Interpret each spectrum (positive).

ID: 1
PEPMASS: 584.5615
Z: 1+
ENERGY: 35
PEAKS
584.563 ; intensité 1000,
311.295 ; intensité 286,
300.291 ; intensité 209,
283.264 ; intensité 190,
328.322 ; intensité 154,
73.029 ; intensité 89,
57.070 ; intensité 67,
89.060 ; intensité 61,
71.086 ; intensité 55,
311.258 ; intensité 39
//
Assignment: Tentative composition C36H74NO4+. Confidence 0.70. Eluted at 11.3 min.
Peak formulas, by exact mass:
- 584.563 precursor
- 328.322 C20H42NO2+
- 311.295 C20H39O2+
- 311.258 C19H35O3+
- 300.291 C18H38NO2+
- 283.264 C18H35O2+
- 73.029 C3H5O2+
- 71.086 C5H11+
- 57.070 C4H9+

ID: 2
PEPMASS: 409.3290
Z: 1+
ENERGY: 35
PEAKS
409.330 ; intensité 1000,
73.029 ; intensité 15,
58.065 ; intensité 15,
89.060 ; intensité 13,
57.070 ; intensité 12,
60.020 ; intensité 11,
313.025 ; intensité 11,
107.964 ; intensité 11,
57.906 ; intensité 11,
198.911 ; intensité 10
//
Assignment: Ion formula C23H46NaO4+; adduct and structure open. Another ion of the same compound would help confirm this. Eluted at 11.3 min.

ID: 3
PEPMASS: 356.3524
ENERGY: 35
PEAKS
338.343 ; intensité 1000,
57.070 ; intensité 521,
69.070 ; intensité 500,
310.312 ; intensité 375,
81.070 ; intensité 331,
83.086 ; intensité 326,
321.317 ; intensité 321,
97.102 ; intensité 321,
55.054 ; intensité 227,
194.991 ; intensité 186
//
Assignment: Ion C22H46NO2+, likely [M+H]+ of C22H45NO2; structure open. Class: Fatty Acyls. Confidence 0.78. The spectrum may be mixed. Eluted at 11.5 min.
Peak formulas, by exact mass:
- 338.343 C22H44NO+
- 321.317 C22H41O+
- 310.312 C20H40NO+
- 97.102 C7H13+
- 83.086 C6H11+
- 81.070 C6H9+
- 69.070 C5H9+
- 57.070 C4H9+
- 55.054 C4H7+

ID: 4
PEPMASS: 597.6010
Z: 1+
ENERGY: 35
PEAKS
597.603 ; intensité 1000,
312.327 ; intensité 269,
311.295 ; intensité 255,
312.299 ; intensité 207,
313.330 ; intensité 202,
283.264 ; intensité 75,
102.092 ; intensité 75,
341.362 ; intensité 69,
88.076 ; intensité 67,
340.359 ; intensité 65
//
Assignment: Ion formula C38H78NO3+; adduct and structure open. What was isolated is the M+1 isotope of that ion. Confidence 0.98. Eluted at 11.5 min.

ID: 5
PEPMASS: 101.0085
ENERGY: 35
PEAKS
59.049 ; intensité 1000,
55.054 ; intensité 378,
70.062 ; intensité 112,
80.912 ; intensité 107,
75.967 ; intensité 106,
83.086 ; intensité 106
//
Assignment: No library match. No confident formula. The spectrum may be mixed. Eluted at 12.1 min.

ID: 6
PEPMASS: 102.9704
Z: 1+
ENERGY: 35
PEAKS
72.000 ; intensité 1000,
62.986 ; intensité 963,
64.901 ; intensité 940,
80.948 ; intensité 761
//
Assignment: Likely inorganic or metal-containing ion. Confidence 0.65. Eluted at 12.2 min.

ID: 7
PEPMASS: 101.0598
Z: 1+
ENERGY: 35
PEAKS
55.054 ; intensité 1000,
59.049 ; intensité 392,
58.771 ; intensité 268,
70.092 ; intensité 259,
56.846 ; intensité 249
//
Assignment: Ion C5H9O2+, likely [M+H]+ of C5H8O2; structure open. Confidence 0.74. The spectrum may be mixed. Eluted at 13.4 min.
Peak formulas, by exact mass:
- 59.049 C3H7O+
- 55.054 C4H7+
Candidates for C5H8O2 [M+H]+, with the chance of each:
- Acetylacetone, CC(=O)CC(C)=O (0.30)
- CCC(=O)C(C)=O (0.22)
- Tiglic acid, CC=C(C)C(=O)O (0.07)
- 3-ethyl-3-methyloxiran-2-one, CCC1(C)OC1=O (0.05)
- other (0.36)

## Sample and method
Organism: Vibrio cholerae
Instrument: Thermo Fusion Orbitrap
Run details: strain: N16961 background; method: rp pos; material: bacterial cells; sample source: Bacterial origin; factor: mutanat
Data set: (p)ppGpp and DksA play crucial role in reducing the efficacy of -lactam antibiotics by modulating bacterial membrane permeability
